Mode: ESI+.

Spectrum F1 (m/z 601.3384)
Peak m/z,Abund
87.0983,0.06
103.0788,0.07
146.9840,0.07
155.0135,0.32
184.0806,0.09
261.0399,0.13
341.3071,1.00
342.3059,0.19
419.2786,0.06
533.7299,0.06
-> Likely the lipid LPI 18:0 (C27H53O12P, [M+H]+). Observed at 7.1 min.
Peak assignments: 419.2786 C25H39O5+ | 341.3071 C21H41O3+ | 261.0399 C13H9O6+ | 146.9840 C4H4O4P+

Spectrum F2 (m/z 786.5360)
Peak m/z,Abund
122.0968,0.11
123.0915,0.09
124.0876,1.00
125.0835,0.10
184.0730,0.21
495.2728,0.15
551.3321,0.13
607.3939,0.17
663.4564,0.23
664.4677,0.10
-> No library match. No formula scored well. Low-mass fragments fit 123.0915 C7H11N2+, 122.0968 C8H12N+. Observed at 11.8 min.

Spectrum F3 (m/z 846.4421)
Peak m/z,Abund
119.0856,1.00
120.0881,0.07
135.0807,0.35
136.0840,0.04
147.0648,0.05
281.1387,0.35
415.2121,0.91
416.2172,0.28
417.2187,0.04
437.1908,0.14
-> Ion formula probably C48H64NO12+. Another ion of the same compound would help confirm this. Observed at 6.0 min.
Peak assignments: 437.1908 C33H25O+ | 415.2121 C24H31O6+ | 281.1387 C15H21O5+ | 147.0648 C6H11O4+ | 135.0807 C9H11O+ | 119.0856 C9H11+

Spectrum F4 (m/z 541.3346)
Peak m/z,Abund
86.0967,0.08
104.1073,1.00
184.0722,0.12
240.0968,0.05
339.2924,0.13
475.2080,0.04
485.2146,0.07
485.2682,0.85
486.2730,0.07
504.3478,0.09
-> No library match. No formula scored well. Low-mass fragments fit 104.1073 C5H14NO+, 86.0967 C5H12N+. Often a marker: 104.1073 (choline); isomers are possible. Observed at 6.8 min.

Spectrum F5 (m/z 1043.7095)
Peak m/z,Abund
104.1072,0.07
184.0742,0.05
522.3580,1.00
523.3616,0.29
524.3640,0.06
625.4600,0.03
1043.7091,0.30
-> Composition C52H105N2O14P2+; not identified further. Some main peaks are unassigned, so the spectrum may be mixed. Observed at 6.8 min.

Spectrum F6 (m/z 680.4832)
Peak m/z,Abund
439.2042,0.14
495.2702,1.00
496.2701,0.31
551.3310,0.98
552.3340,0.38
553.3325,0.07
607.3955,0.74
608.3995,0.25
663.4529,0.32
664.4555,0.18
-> Ion formula probably C42H67NO4P+. Class: Organic phosphoric acids and derivatives. Observed at 11.8 min.
Peak assignments: 663.4529 C42H64O4P+ loss of NH3 | 551.3310 C34H48O4P+ | 496.2701 C30H41O4P+• | 439.2042 C26H32O4P+

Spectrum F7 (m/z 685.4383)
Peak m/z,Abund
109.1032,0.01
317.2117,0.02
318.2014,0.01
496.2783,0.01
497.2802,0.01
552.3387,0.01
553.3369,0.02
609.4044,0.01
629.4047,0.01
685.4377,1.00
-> Ion formula probably C42H63NaO4P+. Another ion of the same compound would help confirm this. Observed at 11.8 min.

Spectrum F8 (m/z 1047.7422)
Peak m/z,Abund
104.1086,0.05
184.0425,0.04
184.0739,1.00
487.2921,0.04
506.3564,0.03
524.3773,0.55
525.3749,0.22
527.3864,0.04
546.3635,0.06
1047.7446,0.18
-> Ion formula probably C52H109N2O14P2+. Class: Glycerophospholipids. Observed at 7.3 min.

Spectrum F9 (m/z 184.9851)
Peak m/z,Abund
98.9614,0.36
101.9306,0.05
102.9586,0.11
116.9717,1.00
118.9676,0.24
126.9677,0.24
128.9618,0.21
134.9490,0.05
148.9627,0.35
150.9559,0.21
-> Reads as inorganic or metal-containing ion. Observed at 13.3 min.

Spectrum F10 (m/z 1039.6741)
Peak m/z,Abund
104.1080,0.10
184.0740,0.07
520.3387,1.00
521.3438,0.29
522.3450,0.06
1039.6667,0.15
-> Ion formula probably C52H101N2O14P2+. Some main peaks are unassigned, so the spectrum may be mixed. Observed at 6.5 min.

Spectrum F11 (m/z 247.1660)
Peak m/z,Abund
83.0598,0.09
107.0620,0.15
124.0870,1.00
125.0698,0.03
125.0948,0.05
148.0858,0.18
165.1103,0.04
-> Ion formula probably C12H19N6+. Observed at 13.3 min.
Peak assignments: 148.0858 C8H10N3+ loss of C4H9N3 | 124.0870 C6H10N3+ | 83.0598 C4H7N2+

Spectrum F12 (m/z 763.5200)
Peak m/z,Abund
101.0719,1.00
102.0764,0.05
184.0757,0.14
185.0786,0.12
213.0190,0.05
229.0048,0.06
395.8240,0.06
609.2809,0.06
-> Ion formula probably C42H77NaO8P+. Another ion of the same compound would help confirm this. Observed at 11.8 min.

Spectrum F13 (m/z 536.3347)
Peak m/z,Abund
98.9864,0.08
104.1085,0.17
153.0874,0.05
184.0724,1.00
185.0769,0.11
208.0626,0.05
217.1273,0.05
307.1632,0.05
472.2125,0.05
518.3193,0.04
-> Likely the lipid PC 18:1 (C26H50NO8P, [M+H]+). This scan alone may not settle the call. Observed at 5.9 min.

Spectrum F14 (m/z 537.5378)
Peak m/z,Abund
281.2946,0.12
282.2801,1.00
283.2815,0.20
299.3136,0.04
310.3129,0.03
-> Tentatively N-[2-(hexadecanoylamino)ethyl]hexadecanamide, CCCCCCCCCCCCCCCC(=O)NCCNC(=O)CCCCCCCCCCCCCCC or a related isomer (C34H68N2O2, [M+H]+). This scan alone may not settle the call. Observed at 10.2 min.
Peak assignments: 282.2801 C18H36NO+ | 281.2946 C18H37N2+
Ranked candidates for C34H68N2O2 [M+H]+: N-[2-(hexadecanoylamino)ethyl]hexadecanamide, CCCCCCCCCCCCCCCC(=O)NCCNC(=O)CCCCCCCCCCCCCCC, p=0.57 | other, p=0.43

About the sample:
Species: Mus musculus
Acquired on: maXis
Study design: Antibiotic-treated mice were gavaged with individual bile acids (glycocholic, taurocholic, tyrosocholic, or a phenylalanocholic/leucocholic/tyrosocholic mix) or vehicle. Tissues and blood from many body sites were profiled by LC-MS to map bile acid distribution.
Extract: methanol-water (7:3)
Health: healthy
Background: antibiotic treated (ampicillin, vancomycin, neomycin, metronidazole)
Treatment: gavage of Glycocholic acid
Material: blood
Method: C18 reverse phase, ESI positive, maXis Impact HD
Dataset: Antibiotic Mice All Tissue
Repository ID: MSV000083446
